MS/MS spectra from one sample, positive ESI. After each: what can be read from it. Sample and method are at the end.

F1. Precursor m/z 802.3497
strong (>30%): 135.0806 163.0755 327.1593 [C20H23O4+] 345.1698 [C20H25O5+]
medium (5-30%): 107.0859 [C8H11+] 109.1016 [C8H13+] 117.0702 [C9H9+] 121.1014 137.0964 [C9H13O+] 145.0649 [C10H9O+] 147.0806 165.0913
weak (<5%): 129.0702 [C10H9+] 181.0859 [C10H13O3+]
Result: Tentative composition C37H56NO18+. RT = 366 s

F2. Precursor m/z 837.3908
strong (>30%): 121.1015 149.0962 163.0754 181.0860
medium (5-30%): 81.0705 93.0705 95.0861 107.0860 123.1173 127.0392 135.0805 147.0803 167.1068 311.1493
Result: Small ions: 127.0392 C6H7O3+, 123.1173 C9H15+, 107.0860 C8H11+, 95.0861 C7H11+, 93.0705 C7H9+, 81.0705 C6H9+. No formula scored well. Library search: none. RT = 369 s

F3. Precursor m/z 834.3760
strong (>30%): 163.0754 327.1591 [C20H23O4+] 345.1697 [C20H25O5+]
medium (5-30%): 107.0859 [C8H11+] 109.1016 [C8H13+] 117.0702 [C9H9+] 135.0806 137.0962 [C9H13O+] 145.0649 [C10H9O+] 147.0805 165.0911
weak (<5%): 129.0701 [C10H9+] 133.0650 [C9H9O+] 181.0860 [C10H13O3+]
Result: Likely formula C38H56O19 ([M+NH4]+, ion C38H60NO19+). This scan alone may not settle the call. RT = 366 s

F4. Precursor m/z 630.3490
strong (>30%): 135.0806 163.0755 181.0860 [C10H13O3+]
medium (5-30%): 93.0704 [C7H9+] 107.0859 [C8H11+] 117.0703 [C9H9+] 121.1015 149.0962 153.0911 [C9H13O2+] 309.1337 [C16H21O6+] 329.1749 [C20H25O4+] 347.1853 [C20H27O5+]
weak (<5%): 167.1068 311.1644 [C20H23O3+]
Result: Tentative composition C31H52NO12+. RT = 367 s

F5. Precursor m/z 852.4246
strong (>30%): 123.1171 [C9H15+] 135.0806 163.0755 169.1225 [C10H17O2+] 181.0861 [C10H13O3+] 349.2011 [C20H29O5+]
medium (5-30%): 97.0289 [C5H5O2+] 117.0703 [C9H9+] 151.1119 [C10H15O+] 187.1330 [C10H19O3+] 197.1172 [C11H17O3+] 265.1439 [C15H21O4+] 491.2289 509.2383 [C26H37O10+]
Result: Tentative composition C39H66NO19+. This scan alone may not settle the call. RT = 364 s

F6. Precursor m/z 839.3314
strong (>30%): 737.2628 839.3311 [C38H56NaO19+ (precursor)]
medium (5-30%): 121.1016 163.0753 369.1677 [C20H26NaO5+] 385.1613 [C20H26NaO6+] 391.0849 [C13H20NaO12+] 393.1002 [C13H22NaO12+] 555.1685 705.2363 [C32H42NaO16+ (loss of C6H14O3)]
weak (<5%): 135.0803 149.0963 375.0897 [C13H20NaO11+] 525.1572 [C22H30NaO13+]
Result: Likely formula C38H56O19 ([M+Na]+, ion C38H56NaO19+). This ion alone may not settle the call. RT = 366 s

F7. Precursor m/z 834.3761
strong (>30%): 163.0755 327.1592 [C20H23O4+] 345.1698 [C20H25O5+]
medium (5-30%): 107.0859 [C8H11+] 109.1018 [C8H13+] 117.0702 [C9H9+] 135.0806 137.0963 [C9H13O+] 145.0649 [C10H9O+] 147.0805 165.0912
weak (<5%): 129.0703 133.0649 [C9H9O+] 181.0860 [C10H13O3+]
Result: Likely formula C38H56O19 ([M+NH4]+, ion C38H60NO19+). This scan alone may not settle the call. RT = 367 s

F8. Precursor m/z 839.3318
strong (>30%): 121.1015 737.2630 839.3295 [C38H56NaO19+ (precursor)]
medium (5-30%): 107.0860 [C8H11+] 135.0806 149.0963 163.0757 165.0916 167.1068 181.0862 [C10H13O3+] 369.1694 385.1630 525.1584 705.2390 [C32H42NaO16+ (loss of C6H14O3)]
Result: Likely formula C38H56O19 ([M+Na]+, ion C38H56NaO19+). This ion alone may not settle the call. RT = 365 s

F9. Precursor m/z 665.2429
strong (>30%): 97.0289 [C5H5O2+] 109.1016 [C8H13+] 135.0806 163.0755
medium (5-30%): 107.0860 [C8H11+] 117.0702 [C9H9+] 119.0858 [C9H11+] 121.1014 125.0235 [C6H5O3+] 137.0962 [C9H13O+] 145.0650 [C10H9O+] 147.0805 165.0911 181.0861 [C10H13O3+]
Result: Tentative composition C32H41O15+. RT = 366 s

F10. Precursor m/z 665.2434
strong (>30%): 135.0805 163.0755
medium (5-30%): 97.0290 [C5H5O2+] 107.0860 [C8H11+] 109.1016 [C8H13+] 117.0702 [C9H9+] 121.1015 137.0964 [C9H13O+] 145.0650 [C10H9O+] 147.0805 165.0913 181.0861 [C10H13O3+] 327.1592 [C20H23O4+] 345.1697 [C20H25O5+]
Result: Tentative composition C32H41O15+. RT = 364 s

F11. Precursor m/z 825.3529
strong (>30%): 549.2308 723.2820 [C33H48NaO16+ (loss of C5H10O2)] 825.3496 [C38H58NaO18+ (precursor)]
medium (5-30%): 121.1014 135.0808 163.0756 369.1530 383.1695 531.2168 533.2356 [C26H38NaO10+] 545.2384 563.2471 691.2578 [C32H44NaO15+ (loss of C6H14O3)]
weak (<5%): 149.0956
Result: Likely formula C38H58O18 ([M+Na]+, ion C38H58NaO18+). RT = 373 s

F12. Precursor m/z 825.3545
strong (>30%): 533.2365 549.2302 [C26H38NaO11+] 723.2813 [C33H48NaO16+ (loss of C5H10O2)] 825.3500 [C38H58NaO18+ (precursor)]
medium (5-30%): 121.1017 149.0961 163.0759 369.1517 [C16H26NaO8+] 377.1194 531.2213 563.2455 [C27H40NaO11+] 691.2581 [C32H44NaO15+ (loss of C6H14O3)]
weak (<5%): 215.0534 [C7H12NaO6+] 793.3248 [C37H54NaO17+ (loss of CH4O)]
Result: Likely formula C38H58O18 ([M+Na]+, ion C38H58NaO18+). RT = 371 s

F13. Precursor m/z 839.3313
strong (>30%): 737.2630 839.3312 [C38H56NaO19+ (precursor)]
medium (5-30%): 107.0859 [C8H11+] 121.1015 135.0806 149.0963 163.0756 181.0858 [C10H13O3+] 369.1674 [C20H26NaO5+] 375.0887 [C13H20NaO11+] 705.2405 [C32H42NaO16+ (loss of C6H14O3)]
weak (<5%): 385.1618 [C20H26NaO6+] 393.1007 [C13H22NaO12+] 555.1663 [C23H32NaO14+]
Result: Likely formula C38H56O19 ([M+Na]+, ion C38H56NaO19+). This ion alone may not settle the call. RT = 367 s

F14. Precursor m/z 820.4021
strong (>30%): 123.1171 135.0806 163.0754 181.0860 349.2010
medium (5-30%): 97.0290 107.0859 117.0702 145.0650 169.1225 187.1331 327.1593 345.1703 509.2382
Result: Small ions: 123.1171 C9H15+, 117.0702 C9H9+, 107.0859 C8H11+, 97.0290 C5H5O2+. No formula scored well. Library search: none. RT = 371 s

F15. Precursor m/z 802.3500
strong (>30%): 135.0806 163.0755 327.1591 [C20H23O4+] 345.1698 [C20H25O5+]
medium (5-30%): 93.0704 [C7H9+] 107.0860 [C8H11+] 109.1015 [C8H13+] 117.0700 [C9H9+] 121.1014 137.0963 [C9H13O+] 145.0650 [C10H9O+] 147.0807 165.0913 181.0855 [C10H13O3+]
Result: Tentative composition C37H56NO18+. RT = 370 s

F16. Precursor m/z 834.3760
strong (>30%): 163.0755 327.1593 [C20H23O4+] 345.1699 [C20H25O5+]
medium (5-30%): 107.0859 [C8H11+] 109.1016 [C8H13+] 117.0701 [C9H9+] 121.1015 135.0806 137.0962 [C9H13O+] 145.0650 [C10H9O+] 147.0805 165.0914 181.0862 [C10H13O3+]
weak (<5%): 133.0648 [C9H9O+]
Result: Likely formula C38H56O19 ([M+NH4]+, ion C38H60NO19+). This scan alone may not settle the call. RT = 365 s

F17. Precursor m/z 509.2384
strong (>30%): 81.0706 [C6H9+] 123.1171 [C9H15+] 135.0807 163.0755 169.1226 [C10H17O2+]
medium (5-30%): 95.0860 [C7H11+] 97.0289 [C5H5O2+] 107.0860 [C8H11+] 117.0703 [C9H9+] 121.1014 151.1120 [C10H15O+] 181.0861 [C10H13O3+] 187.1331 [C10H19O3+] 215.1283 [C11H19O4+]
Result: Likely formula C26H36O10 ([M+H]+, ion C26H37O10+). RT = 371 s

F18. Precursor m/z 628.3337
strong (>30%): 135.0806 163.0755 345.1698 [C20H25O5+]
medium (5-30%): 107.0860 [C8H11+] 109.1016 [C8H13+] 117.0702 [C9H9+] 137.0962 [C9H13O+] 145.0649 [C10H9O+] 147.0805 165.0912 181.0860 [C10H13O3+] 309.1333 [C16H21O6+] 327.1592 [C20H23O4+]
weak (<5%): 133.0650
Result: Likely formula C31H46O12 ([M+NH4]+, ion C31H50NO12+). RT = 373 s

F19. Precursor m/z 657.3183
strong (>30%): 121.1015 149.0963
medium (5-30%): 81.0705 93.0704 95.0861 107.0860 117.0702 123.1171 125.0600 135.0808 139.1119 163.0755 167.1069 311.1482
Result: Small ions: 139.1119 C9H15O+, 125.0600 C7H9O2+, 123.1171 C9H15+, 117.0702 C9H9+, 107.0860 C8H11+, 95.0861 C7H11+, 93.0704 C7H9+, 81.0705 C6H9+. Candidate ion formulas, none certain: C36H50O9P+, score 0.25; C25H53O19+, score 0.24; C26H49N4O15+, score 0.11. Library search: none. RT = 371 s

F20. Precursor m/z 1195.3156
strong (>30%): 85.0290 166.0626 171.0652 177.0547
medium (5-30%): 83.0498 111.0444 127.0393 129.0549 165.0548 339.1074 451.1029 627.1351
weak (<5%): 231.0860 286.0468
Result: Small ions: 129.0549 C6H9O3+, 127.0393 C6H7O3+, 111.0444 C6H7O2+, 85.0290 C4H5O2+, 83.0498 C5H7O+. No formula scored well. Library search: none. RT = 373 s

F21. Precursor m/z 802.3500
strong (>30%): 163.0755 327.1589 [C20H23O4+] 345.1701 [C20H25O5+]
medium (5-30%): 107.0858 [C8H11+] 117.0703 [C9H9+] 121.1014 135.0806 137.0963 [C9H13O+] 145.0650 [C10H9O+] 147.0807 149.0962 165.0916 181.0858 [C10H13O3+] 329.1747 [C20H25O4+]
Result: Tentative composition C37H56NO18+. RT = 374 s

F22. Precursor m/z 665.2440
strong (>30%): 107.0860 [C8H11+] 109.1016 [C8H13+] 135.0807 137.0963 [C9H13O+] 147.0806 163.0755 165.0912
medium (5-30%): 93.0704 [C7H9+] 117.0702 [C9H9+] 119.0859 [C9H11+] 121.1015 145.0650 [C10H9O+] 181.0862 [C10H13O3+] 345.1703 [C20H25O5+]
Result: Tentative composition C32H41O15+. RT = 369 s

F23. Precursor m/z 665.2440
strong (>30%): 107.0859 [C8H11+] 109.1016 [C8H13+] 121.1014 135.0807 137.0963 [C9H13O+] 147.0805 163.0755 165.0912
medium (5-30%): 93.0704 [C7H9+] 117.0702 [C9H9+] 119.0859 [C9H11+] 145.0650 [C10H9O+] 181.0861 [C10H13O3+] 345.1698 [C20H25O5+]
Result: Tentative composition C32H41O15+. RT = 370 s

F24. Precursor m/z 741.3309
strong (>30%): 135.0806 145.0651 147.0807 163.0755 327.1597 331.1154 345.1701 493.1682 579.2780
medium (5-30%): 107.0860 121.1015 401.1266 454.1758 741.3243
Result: Mass differences fit C6H10O5 to 579.2780. Small ions: 107.0860 C8H11+. No formula scored well. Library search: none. RT = 367 s

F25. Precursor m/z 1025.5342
strong (>30%): 121.1015 149.0963 167.1069 849.4206
medium (5-30%): 93.0704 [C7H9+] 107.0859 [C8H11+] 123.1173 [C9H15+] 131.0855 [C10H11+] 163.0752 185.1175 [C10H17O3+] 311.1490 [C16H23O6+] 315.1971 [C20H27O3+] 329.1604 [C16H25O7+] 459.2396 [C26H35O7+]
Result: Tentative composition C50H82NaO20+. This ion alone may not settle the call. RT = 365 s

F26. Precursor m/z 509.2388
strong (>30%): 81.0705 [C6H9+] 123.1171 [C9H15+] 135.0806 163.0754 169.1224 [C10H17O2+]
medium (5-30%): 95.0860 [C7H11+] 97.0289 [C5H5O2+] 107.0859 [C8H11+] 117.0702 [C9H9+] 121.1014 151.1119 [C10H15O+] 181.0861 [C10H13O3+] 187.1330 [C10H19O3+] 215.1279 [C11H19O4+]
Result: Likely formula C26H36O10 ([M+H]+, ion C26H37O10+). RT = 372 s

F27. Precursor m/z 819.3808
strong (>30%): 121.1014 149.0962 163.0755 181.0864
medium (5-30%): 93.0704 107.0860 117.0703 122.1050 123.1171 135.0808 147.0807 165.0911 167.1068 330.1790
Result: Small ions: 123.1171 C9H15+, 117.0703 C9H9+, 107.0860 C8H11+, 93.0704 C7H9+. No formula scored well. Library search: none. RT = 370 s

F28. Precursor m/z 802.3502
strong (>30%): 163.0755 327.1593 [C20H23O4+] 345.1698 [C20H25O5+]
medium (5-30%): 107.0860 [C8H11+] 109.1015 [C8H13+] 117.0702 [C9H9+] 133.0651 [C9H9O+] 135.0806 137.0964 [C9H13O+] 145.0649 [C10H9O+] 147.0806 165.0911
weak (<5%): 121.1014 181.0861 [C10H13O3+]
Result: Tentative composition C37H56NO18+. RT = 366 s

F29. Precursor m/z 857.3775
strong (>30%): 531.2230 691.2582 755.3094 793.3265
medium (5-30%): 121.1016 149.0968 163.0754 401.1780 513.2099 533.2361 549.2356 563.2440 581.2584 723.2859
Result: No formula scored well. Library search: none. RT = 370 s

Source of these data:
Sample origin: Penstemon hirsutus
MS platform: Orbitrap Fusion
Setting: botanical garden, adult live plants
Material: leaf
Project: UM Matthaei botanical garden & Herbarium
Tags: Plant peptides
